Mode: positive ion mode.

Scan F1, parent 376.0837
**major [above 33% of base peak]** 270.0754 [C15H12NO4+ loss of C3H6O2S] 271.0826 [C15H13NO4+•]
**moderate [8-33%]** 272.0902 [C15H14NO4+ loss of C3H4O2S] 298.0518 [C16H12NO3S+ loss of C2H6O3] 304.0626 [C15H14NO4S+ loss of C3H4O2] 340.0624 [C18H14NO4S+ loss of 2 H2O] 341.0451 358.0733 [C18H16NO5S+ loss of H2O] 376.0837 [precursor]
**minor [below 8%]** 55.0181 [C3H3O+] 123.0437 177.0879 207.0985 242.0803 [C14H12NO3+ loss of C4H6O3S] 259.0412 273.0942 287.0367 297.0569 [C17H13O3S+ loss of CH5NO3] 299.0311 314.0823 316.0624 323.0359 341.1732 359.1835
ID: C18H18NO6S+; most likely C18H17NO6S as [M+H]+. No structure assigned. Elutes at 4.3 min.

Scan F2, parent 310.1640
**major [above 33% of base peak]** 203.1061 [C13H15O2+ loss of C3H9NO3] 265.1064 [C14H17O5+ loss of C2H7N]
**moderate [8-33%]** 139.0386 [C7H7O3+ loss of C9H17NO2] 247.0958 [C14H15O4+ loss of C2H9NO]
**minor [below 8%]** 83.0489 135.0437 177.0906 204.1095 219.1007 266.1098
ID: C16H24NO5+; most likely C16H20O5 as [M+NH4]+. No structure assigned. Elutes at 4.3 min.

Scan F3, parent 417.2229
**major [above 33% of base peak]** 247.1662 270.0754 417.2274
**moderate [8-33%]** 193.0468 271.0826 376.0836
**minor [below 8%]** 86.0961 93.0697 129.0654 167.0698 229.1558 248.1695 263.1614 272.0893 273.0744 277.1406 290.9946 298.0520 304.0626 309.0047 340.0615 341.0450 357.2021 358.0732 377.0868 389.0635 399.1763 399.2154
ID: By mass alone: 167.0698 C9H11O3+, 129.0654 C5H9N2O2+, 93.0697 C7H9+, 86.0961 C5H12N+. Ranked ion formulas (unconfirmed): C20H29N6O4+, score 0.45. Elutes at 4.3 min.

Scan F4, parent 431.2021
**major [above 33% of base peak]** 413.1923 [C22H30NaO6+ loss of H2O] 431.2014 [precursor]
**moderate [8-33%]** 170.1169 214.1068 235.0594 [C12H11O5+ loss of C10H21NaO2] 261.0749 [C14H13O5+ loss of C8H19NaO2] 412.2833
**minor [below 8%]** 145.1012 [C11H13+] 151.0385 [C8H7O3+] 161.1321 [C12H17+] 171.0648 [C8H11O4+] 182.1171 193.0474 [C8H10NaO4+] 196.1325 207.0645 [C11H11O4+] 215.1100 219.0641 [C12H11O4+] 243.0644 243.1737 [C17H23O+ loss of C5H9NaO6] 273.0744 282.0753 340.2256 358.2366 367.0924 371.1807 [C20H28NaO5+ loss of C2H4O2] 394.2745 413.2857 414.1924
ID: Best ion formula, uncertain: C22H32NaO7+. Elutes at 4.3 min.

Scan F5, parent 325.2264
**major [above 33% of base peak]** 86.0962 [C5H12N+] 91.0540 [C7H7+] 173.0592
**moderate [8-33%]** 145.0643 [C10H9O+ loss of C11H20N2] 233.1643 [C14H21N2O+ loss of C7H8] 325.2262 [precursor]
**minor [below 8%]** 62.0601 81.0697 84.0805 [C5H10N+] 87.0995 95.0853 117.0695 [C9H9+] 131.0489 153.0542 163.0723 193.0856 269.0801 297.0736 298.0705 308.0903
ID: Composition C21H29N2O+; not identified further. Likely class: Carboxylic acids and derivatives. Elutes at 4.3 min.

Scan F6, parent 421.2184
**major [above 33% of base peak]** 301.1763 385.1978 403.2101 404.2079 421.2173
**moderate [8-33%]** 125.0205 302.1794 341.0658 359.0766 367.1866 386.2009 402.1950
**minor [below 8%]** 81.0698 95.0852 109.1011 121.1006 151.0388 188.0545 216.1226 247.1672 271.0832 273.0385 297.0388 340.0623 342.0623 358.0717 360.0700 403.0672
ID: Composition C21H34NaO7+; not identified further. A better scan would help confirm this. Elutes at 4.3 min.

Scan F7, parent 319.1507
**major [above 33% of base peak]** 319.1505 [precursor]
**moderate [8-33%]** 161.0957 [C11H13O+ loss of C5H11NaO4] 272.0917 273.0949
**minor [below 8%]** 81.0697 [C6H9+] 93.0696 [C7H9+] 95.0489 [C6H7O+] 95.0852 [C7H11+] 107.0853 [C8H11+] 109.1007 [C8H13+] 119.0853 [C9H11+] 121.1010 [C9H13+ loss of C7H11NaO5] 123.0437 [C7H7O2+ loss of C9H17NaO3] 133.1008 [C10H13+ loss of C6H11NaO5] 159.1165 [C12H15+ loss of C4H9NaO5] 179.1061 [C11H15O2+ loss of C5H9NaO3] 200.0701 201.0735 [C7H14NaO5+ loss of C9H10] 213.0541 217.0851 [C13H13O3+ loss of C3H11NaO2] 244.1325 255.1371 259.1323 [C16H19O3+ loss of H5NaO2] 282.0755 283.1317 300.0866 301.1433 301.2134
ID: Composition C16H24NaO5+; not identified further. May be an in-source fragment. Elutes at 4.3 min.

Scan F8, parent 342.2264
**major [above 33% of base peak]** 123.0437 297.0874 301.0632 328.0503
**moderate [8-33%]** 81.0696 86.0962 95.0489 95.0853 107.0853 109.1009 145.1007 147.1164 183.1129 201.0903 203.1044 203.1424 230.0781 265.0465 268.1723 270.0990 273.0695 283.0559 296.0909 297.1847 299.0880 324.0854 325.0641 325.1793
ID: Composition C18H32NO5+; not identified further. A better scan would help confirm this. Some main peaks are unassigned, so the spectrum may be mixed. Elutes at 4.3 min.

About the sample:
Source: Alternaria
Instrument: Q Exactive
Run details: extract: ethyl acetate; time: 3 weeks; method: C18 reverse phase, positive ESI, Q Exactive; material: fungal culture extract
Data set: Chemical and Genetic Fungal Diversity
Keywords: LCMS, ALTERNARIA
